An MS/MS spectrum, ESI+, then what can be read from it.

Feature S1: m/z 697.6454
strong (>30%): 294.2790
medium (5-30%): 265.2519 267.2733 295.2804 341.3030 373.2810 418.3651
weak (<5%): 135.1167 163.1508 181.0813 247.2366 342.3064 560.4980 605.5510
Ion formula probably C43H86NO5+. What was isolated is the M+1 isotope of that ion. Estimated probability 0.59. It comes off at 10.9 min.

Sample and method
Source: Bacillus subtilis
Mass spectrometer: maXis
This injection: strain: EA-CB0015; run type: standard
Study: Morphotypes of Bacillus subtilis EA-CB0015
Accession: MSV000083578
